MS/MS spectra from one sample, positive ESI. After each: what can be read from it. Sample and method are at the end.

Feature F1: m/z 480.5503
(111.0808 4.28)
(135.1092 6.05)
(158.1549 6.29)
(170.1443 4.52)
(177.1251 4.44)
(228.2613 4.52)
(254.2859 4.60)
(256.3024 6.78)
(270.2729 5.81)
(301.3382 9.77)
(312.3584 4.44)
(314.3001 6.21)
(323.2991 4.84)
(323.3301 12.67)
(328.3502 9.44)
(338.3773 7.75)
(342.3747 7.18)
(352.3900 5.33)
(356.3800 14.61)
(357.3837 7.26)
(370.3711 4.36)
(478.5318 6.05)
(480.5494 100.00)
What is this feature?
Tentative composition C33H70N+. This scan alone may not settle the call. It comes off at 11.7 min.

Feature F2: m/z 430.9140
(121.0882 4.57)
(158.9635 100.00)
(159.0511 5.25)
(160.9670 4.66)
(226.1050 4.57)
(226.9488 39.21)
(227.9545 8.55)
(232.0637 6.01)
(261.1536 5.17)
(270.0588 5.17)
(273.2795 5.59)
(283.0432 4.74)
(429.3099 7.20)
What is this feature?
Reads as salt cluster ion (C6O6F9Na4+). It comes off at 12.2 min.

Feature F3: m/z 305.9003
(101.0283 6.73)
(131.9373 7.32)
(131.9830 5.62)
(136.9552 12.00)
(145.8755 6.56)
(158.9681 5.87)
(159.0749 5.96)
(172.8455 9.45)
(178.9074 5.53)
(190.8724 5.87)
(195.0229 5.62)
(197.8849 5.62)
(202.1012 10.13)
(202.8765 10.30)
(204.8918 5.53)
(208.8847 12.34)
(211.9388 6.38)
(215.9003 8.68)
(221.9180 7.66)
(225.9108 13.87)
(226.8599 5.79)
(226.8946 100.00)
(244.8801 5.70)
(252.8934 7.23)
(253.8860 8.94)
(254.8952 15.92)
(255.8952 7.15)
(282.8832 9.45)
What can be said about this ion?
Tentative composition C4H6BrNO8P+. It comes off at 12.5 min.

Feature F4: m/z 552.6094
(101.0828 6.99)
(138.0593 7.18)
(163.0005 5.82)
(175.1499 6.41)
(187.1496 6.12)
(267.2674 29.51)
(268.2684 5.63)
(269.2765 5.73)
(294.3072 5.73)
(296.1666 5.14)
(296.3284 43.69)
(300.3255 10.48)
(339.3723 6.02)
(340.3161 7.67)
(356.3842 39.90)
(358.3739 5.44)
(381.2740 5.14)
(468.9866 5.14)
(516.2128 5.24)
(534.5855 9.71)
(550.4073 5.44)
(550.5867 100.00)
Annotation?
Tentative composition C37H78NO+. This scan alone may not settle the call. It comes off at 11.2 min.

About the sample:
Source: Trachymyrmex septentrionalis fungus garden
Instrument: maXis
Method: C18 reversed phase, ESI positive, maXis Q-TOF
Extract: dichloromethane:methanol 2:1
Material: fungus garden
Data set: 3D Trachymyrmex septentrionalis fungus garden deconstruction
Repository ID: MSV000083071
